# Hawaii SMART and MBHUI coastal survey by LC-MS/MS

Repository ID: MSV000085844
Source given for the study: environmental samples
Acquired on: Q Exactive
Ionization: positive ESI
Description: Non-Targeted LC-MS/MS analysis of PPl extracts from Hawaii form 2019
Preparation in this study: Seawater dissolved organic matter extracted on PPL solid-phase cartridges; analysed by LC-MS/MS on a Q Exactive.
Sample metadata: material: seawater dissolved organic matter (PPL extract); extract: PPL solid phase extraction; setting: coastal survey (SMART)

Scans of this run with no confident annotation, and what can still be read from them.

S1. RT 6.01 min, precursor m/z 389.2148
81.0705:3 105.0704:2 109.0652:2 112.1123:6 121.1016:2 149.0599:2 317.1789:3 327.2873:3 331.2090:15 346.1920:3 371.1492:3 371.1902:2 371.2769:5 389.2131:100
By mass alone: 121.1016 C9H13+, 112.1123 C7H14N+, 109.0652 C7H9O+, 105.0704 C8H9+, 81.0705 C6H9+.

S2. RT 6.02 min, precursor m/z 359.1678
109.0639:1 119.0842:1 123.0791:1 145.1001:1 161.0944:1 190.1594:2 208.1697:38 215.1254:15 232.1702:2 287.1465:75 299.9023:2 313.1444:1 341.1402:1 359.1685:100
Tentative composition C15H28NaO8+.
Peak assignments: 215.1254 = C9H20NaO4+; 287.1465 = C12H24NaO6+ (C3H4O2 lost); 359.1685 = precursor
Ranked candidates for C15H28O8 [M+Na]+: C=COCCOCCOCCOCCOCCOCCC(=O)O (0.12); other (0.88)

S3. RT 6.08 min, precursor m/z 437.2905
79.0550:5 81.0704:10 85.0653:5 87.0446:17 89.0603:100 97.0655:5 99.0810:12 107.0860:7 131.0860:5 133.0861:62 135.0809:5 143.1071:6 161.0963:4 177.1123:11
Candidate ion formulas, none certain: C25H41O6+ 0.57. Assuming C25H41O6+: peaks explained: 161.0963 C11H13O+, 143.1071 C8H15O2+, 135.0809 C9H11O+, 131.0860 C10H11+, 107.0860 C8H11+, 99.0810 C6H11O+, 97.0655 C6H9O+, 87.0446 C4H7O2+, 85.0653 C5H9O+, 81.0704 C6H9+, 79.0550 C6H7+.

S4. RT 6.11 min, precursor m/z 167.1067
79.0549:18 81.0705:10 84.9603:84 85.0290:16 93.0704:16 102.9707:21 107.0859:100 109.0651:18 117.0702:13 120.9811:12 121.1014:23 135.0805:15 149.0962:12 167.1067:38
C10H15O2+; most likely C10H14O2 as [M+H]+. No structure assigned.
Peak assignments: 79.0549 = C6H7+ (C4H8O2 lost); 81.0705 = C6H9+ (C4H6O2 lost); 85.0290 = C4H5O2+ (C6H10 lost); 93.0704 = C7H9+ (C3H6O2 lost); 107.0859 = C8H11+ (C2H4O2 lost); 109.0651 = C7H9O+ (C3H6O lost); 117.0702 = C9H9+ (CH6O2 lost); 121.1014 = C9H13+ (CH2O2 lost); 135.0805 = C9H11O+ (CH4O lost); 149.0962 = C10H13O+ (H2O lost); 167.1067 = precursor

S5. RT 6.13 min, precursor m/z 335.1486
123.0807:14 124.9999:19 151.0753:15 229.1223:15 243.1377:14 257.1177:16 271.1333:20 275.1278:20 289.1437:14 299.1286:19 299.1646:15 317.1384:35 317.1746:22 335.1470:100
Mass differences fit H2O to 317.1384, 2 H2O to 299.1286, C2H4O2 to 275.1278, CH2O2 + H2O to 271.1333. By mass alone: 123.0807 C8H11O+.

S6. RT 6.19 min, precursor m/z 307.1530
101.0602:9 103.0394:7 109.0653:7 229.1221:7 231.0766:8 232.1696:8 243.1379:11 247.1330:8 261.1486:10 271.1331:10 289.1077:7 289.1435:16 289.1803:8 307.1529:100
C17H23O5+; most likely C17H22O5 as [M+H]+. No structure assigned.
Peak assignments: 101.0602 = C5H9O2+; 103.0394 = C4H7O3+; 109.0653 = C7H9O+; 229.1221 = C15H17O2+ (C2H6O3 lost); 243.1379 = C16H19O2+ (CH2O2 + H2O lost); 247.1330 = C15H19O3+ (C2H4O2 lost); 261.1486 = C16H21O3+ (CH2O2 lost); 271.1331 = C17H19O3+ (2 H2O lost); 289.1435 = C17H21O4+ (H2O lost); 307.1529 = precursor

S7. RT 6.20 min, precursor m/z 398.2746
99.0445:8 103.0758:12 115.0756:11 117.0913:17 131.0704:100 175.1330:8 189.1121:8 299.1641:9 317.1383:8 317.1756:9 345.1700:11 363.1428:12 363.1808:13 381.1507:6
C18H40NO8+; most likely C18H36O8 as [M+NH4]+. No structure assigned. A better scan would help confirm this.
Peak assignments: 99.0445 = C5H7O2+; 103.0758 = C5H11O2+; 115.0756 = C6H11O2+; 117.0913 = C6H13O2+; 131.0704 = C6H11O3+; 175.1330 = C9H19O3+; 189.1121 = C9H17O4+

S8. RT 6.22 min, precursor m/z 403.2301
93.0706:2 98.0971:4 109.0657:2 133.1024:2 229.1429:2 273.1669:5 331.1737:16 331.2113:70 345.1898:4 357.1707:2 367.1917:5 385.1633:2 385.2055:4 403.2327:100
Tentative composition C18H36NaO8+. This ion alone may not settle the call.
Peak assignments: 273.1669 = C12H26NaO5+; 331.1737 = C14H28NaO7+ (C4H8O lost); 331.2113 = C17H31O6+ (CH5NaO2 lost); 345.1898 = C15H30NaO7+ (C3H6O lost); 403.2327 = precursor

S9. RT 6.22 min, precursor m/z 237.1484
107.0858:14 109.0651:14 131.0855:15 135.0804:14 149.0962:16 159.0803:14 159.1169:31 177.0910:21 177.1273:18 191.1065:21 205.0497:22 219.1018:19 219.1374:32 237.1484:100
C14H21O3+; most likely C14H20O3 as [M+H]+. No structure assigned.
Peak assignments: 107.0858 = C8H11+; 109.0651 = C7H9O+; 131.0855 = C10H11+; 135.0804 = C9H11O+; 149.0962 = C10H13O+ (C4H8O2 lost); 159.0803 = C11H11O+ (C3H10O2 lost); 159.1169 = C12H15+ (C2H6O3 lost); 177.0910 = C11H13O2+ (C3H8O lost); 177.1273 = C12H17O+ (C2H4O2 lost); 191.1065 = C12H15O2+ (C2H6O lost); 237.1484 = precursor

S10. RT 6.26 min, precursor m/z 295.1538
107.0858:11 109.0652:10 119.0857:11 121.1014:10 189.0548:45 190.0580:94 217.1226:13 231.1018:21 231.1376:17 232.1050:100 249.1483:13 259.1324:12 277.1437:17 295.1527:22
Tentative composition C16H23O5+. Some main peaks are unassigned, so the spectrum may be mixed.

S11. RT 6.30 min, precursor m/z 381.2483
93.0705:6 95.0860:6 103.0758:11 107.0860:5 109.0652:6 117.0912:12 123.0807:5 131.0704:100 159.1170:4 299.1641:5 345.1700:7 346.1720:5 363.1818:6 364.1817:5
Tentative composition C18H37O8+.
Peak assignments: 93.0705 = C7H9+; 95.0860 = C7H11+; 103.0758 = C5H11O2+; 107.0860 = C8H11+; 109.0652 = C7H9O+; 117.0912 = C6H13O2+; 123.0807 = C8H11O+; 131.0704 = C6H11O3+; 159.1170 = C12H15+

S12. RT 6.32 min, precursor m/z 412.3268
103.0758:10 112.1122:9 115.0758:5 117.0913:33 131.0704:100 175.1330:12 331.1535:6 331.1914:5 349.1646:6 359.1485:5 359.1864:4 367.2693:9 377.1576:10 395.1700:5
By mass alone: 131.0704 C6H11O3+, 117.0913 C6H13O2+, 112.1122 C7H14N+, 103.0758 C5H11O2+.

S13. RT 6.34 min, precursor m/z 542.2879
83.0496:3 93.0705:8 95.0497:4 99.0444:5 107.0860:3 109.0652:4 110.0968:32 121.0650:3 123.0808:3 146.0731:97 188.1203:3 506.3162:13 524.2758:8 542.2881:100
By mass alone: 110.0968 C7H12N+, 93.0705 C7H9+.

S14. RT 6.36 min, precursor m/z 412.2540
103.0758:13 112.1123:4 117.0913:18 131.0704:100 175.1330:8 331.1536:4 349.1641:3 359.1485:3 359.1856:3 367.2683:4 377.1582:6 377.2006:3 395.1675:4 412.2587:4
C18H38NO9+; most likely C18H34O9 as [M+NH4]+. No structure assigned.
Peak assignments: 103.0758 = C5H11O2+; 117.0913 = C6H13O2+; 131.0704 = C6H11O3+; 175.1330 = C9H19O3+; 412.2587 = precursor

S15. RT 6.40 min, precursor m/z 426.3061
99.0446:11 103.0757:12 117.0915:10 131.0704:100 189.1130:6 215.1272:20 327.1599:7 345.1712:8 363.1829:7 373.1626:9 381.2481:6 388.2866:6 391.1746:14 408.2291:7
Tentative composition C20H44NO8+. The call may need more than this one scan.
Peak assignments: 99.0446 = C5H7O2+; 103.0757 = C5H11O2+; 117.0915 = C6H13O2+; 131.0704 = C6H11O3+; 189.1130 = C9H17O4+; 381.2481 = C18H37O8+ (C2H7N lost)

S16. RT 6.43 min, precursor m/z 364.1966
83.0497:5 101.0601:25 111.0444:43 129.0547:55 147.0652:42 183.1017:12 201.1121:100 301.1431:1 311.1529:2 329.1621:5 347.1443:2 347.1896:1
[M+NH4]+ of C16H26O8; best candidate, uncertain: 6-[4-(5-carboxypentanoyloxy)butoxy]-6-oxohexanoic acid, O=C(O)CCCCC(=O)OCCCCOC(=O)CCCCC(=O)O. Class: Carboxylic acids and derivatives.
Peak assignments: 83.0497 = C5H7O+; 101.0601 = C5H9O2+; 111.0444 = C6H7O2+; 129.0547 = C6H9O3+; 147.0652 = C6H11O4+; 183.1017 = C10H15O3+; 201.1121 = C10H17O4+
Ranked candidates for C16H26O8 [M+NH4]+: 6-[4-(5-carboxypentanoyloxy)butoxy]-6-oxohexanoic acid, O=C(O)CCCCC(=O)OCCCCOC(=O)CCCCC(=O)O (0.63); 6-[3-(5-carboxypentanoyloxy)butoxy]-6-oxohexanoic acid, CC(CCOC(=O)CCCCC(=O)O)OC(=O)CCCCC(=O)O (0.15); other (0.22)

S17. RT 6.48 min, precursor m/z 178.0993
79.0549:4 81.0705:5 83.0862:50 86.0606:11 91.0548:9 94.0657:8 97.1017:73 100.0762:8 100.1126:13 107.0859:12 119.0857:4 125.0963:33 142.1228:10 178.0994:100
[M+H]+ of C8H16ClNO; best candidate, uncertain: 8-chlorooctanamide, NC(=O)CCCCCCCCl. Class: Fatty Acyls.
Peak assignments: 79.0549 = C6H7+ (C2H10ClNO lost); 81.0705 = C6H9+ (C2H8ClNO lost); 83.0862 = C6H11+ (C2H6ClNO lost); 86.0606 = C4H8NO+ (C4H9Cl lost); 97.1017 = C7H13+ (CH4ClNO lost); 100.0762 = C5H10NO+ (C3H7Cl lost); 100.1126 = C6H14N+ (C2H3ClO lost); 142.1228 = C8H16NO+ (HCl lost); 178.0994 = precursor
Ranked candidates for C8H16ClNO [M+H]+: 8-chlorooctanamide, NC(=O)CCCCCCCCl (0.64); other (0.36)

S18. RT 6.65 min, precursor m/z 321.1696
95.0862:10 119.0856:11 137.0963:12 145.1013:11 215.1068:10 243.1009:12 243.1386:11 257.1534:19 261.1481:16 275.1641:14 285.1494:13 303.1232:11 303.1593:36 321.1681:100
Mass differences fit H2O to 303.1593, CH2O2 to 275.1641, C2H4O2 to 261.1481, CH2O2 + H2O to 257.1534. By mass alone: 145.1013 C11H13+, 137.0963 C9H13O+, 119.0856 C9H11+, 95.0862 C7H11+.

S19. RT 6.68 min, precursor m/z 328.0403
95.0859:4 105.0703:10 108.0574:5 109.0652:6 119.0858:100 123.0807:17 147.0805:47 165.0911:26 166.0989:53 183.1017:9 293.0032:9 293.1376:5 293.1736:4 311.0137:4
By mass alone: 123.0807 C8H11O+, 119.0858 C9H11+, 109.0652 C7H9O+, 105.0703 C8H9+. Candidate ion formulas, none certain: C14H15ClNO4S+ 0.38.

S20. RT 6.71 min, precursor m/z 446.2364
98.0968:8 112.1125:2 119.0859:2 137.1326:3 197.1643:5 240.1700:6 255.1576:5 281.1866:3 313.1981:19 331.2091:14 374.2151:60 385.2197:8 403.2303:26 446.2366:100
By mass alone: 137.1326 C10H17+, 98.0968 C6H12N+.

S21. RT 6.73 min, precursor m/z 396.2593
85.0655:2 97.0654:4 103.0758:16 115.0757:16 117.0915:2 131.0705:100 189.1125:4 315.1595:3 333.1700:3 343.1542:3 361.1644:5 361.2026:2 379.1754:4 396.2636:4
Tentative composition C18H38NO8+.
Peak assignments: 103.0758 = C5H11O2+; 115.0757 = C6H11O2+; 131.0705 = C6H11O3+; 396.2636 = precursor

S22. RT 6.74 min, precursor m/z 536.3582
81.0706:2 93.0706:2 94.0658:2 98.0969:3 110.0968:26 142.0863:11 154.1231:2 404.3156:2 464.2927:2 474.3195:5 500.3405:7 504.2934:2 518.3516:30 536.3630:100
By mass alone: 154.1231 C9H16NO+, 142.0863 C7H12NO2+, 110.0968 C7H12N+, 98.0969 C6H12N+, 94.0658 C6H8N+, 93.0706 C7H9+.

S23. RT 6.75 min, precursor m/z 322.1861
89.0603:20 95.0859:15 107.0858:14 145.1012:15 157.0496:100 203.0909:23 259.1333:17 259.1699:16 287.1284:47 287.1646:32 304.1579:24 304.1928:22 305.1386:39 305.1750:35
Tentative composition C14H28NO7+.

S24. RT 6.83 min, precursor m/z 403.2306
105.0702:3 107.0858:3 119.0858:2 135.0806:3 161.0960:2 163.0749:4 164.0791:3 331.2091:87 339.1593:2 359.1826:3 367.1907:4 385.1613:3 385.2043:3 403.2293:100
C18H36NaO8+; most likely C18H36O8 as [M+Na]+. No structure assigned. Class: Carboxylic acids and derivatives.
Peak assignments: 163.0749 = C10H11O2+; 331.2091 = C15H32NaO6+ (C3H4O2 lost); 403.2293 = precursor
Ranked candidates for C18H36O8 [M+Na]+: CCC(C)COCCOCCOCCOCCOCCOCCC(=O)O (0.27); CCCCCOCCOCCOCCOCCOCCOCCC(=O)O (0.22); CC(O)COC(C)COC(C)COC(C)COC(C)COCCC(=O)O (0.05); other (0.46)

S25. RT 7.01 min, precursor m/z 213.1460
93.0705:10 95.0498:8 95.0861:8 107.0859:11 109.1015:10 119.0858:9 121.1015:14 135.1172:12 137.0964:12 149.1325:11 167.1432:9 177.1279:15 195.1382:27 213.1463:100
By mass alone: 137.0964 C9H13O+.

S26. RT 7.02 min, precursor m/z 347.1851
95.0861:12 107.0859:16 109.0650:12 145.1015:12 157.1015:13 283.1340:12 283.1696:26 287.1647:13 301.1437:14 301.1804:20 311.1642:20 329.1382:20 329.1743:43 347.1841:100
Composition C20H27O5+; not identified further.
Peak assignments: 95.0861 = C7H11+; 107.0859 = C8H11+; 109.0650 = C7H9O+; 145.1015 = C11H13+; 157.1015 = C12H13+; 283.1340 = C18H19O3+ (C2H8O2 lost); 283.1696 = C19H23O2+ (CH2O2 + H2O lost); 287.1647 = C18H23O3+ (C2H4O2 lost); 301.1437 = C18H21O4+ (C2H6O lost); 301.1804 = C19H25O3+ (CH2O2 lost); 311.1642 = C20H23O3+ (2 H2O lost); 347.1841 = precursor

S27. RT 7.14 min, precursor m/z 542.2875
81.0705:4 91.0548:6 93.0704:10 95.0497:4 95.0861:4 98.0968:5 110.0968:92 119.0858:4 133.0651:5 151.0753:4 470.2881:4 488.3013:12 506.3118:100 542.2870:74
C29H45KNO6+; most likely C29H45NO6 as [M+K]+. No structure assigned. This ion alone may not settle the call.
Peak assignments: 81.0705 = C6H9+; 91.0548 = C7H7+; 93.0704 = C7H9+; 95.0861 = C7H11+; 98.0968 = C6H12N+; 110.0968 = C7H12N+; 133.0651 = C9H9O+; 151.0753 = C9H11O2+; 488.3013 = C28H42NO6+ (CH3K lost); 542.2870 = precursor

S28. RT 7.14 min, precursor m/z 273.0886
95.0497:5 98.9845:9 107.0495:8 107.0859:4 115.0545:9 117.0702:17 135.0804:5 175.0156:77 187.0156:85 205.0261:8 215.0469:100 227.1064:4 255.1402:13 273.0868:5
Tentative composition C12H18O5P+.
Peak assignments: 95.0497 = C6H7O+; 98.9845 = H4O4P+; 107.0495 = C7H7O+; 107.0859 = C8H11+; 115.0545 = C9H7+; 117.0702 = C9H9+; 135.0804 = C9H11O+; 175.0156 = C6H8O4P+ (C6H10O lost); 187.0156 = C7H8O4P+ (C5H10O lost); 205.0261 = C7H10O5P+ (C5H8 lost); 215.0469 = C9H12O4P+ (C3H6O lost); 273.0868 = precursor

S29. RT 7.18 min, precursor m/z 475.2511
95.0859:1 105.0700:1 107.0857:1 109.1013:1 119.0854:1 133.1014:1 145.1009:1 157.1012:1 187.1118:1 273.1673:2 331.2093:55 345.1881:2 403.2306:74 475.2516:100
C21H40NaO10+; most likely C21H40O10 as [M+Na]+. No structure assigned. Class: Carboxylic acids and derivatives.
Peak assignments: 331.2093 = C15H32NaO6+; 403.2306 = C18H36NaO8+ (C3H4O2 lost); 475.2516 = precursor
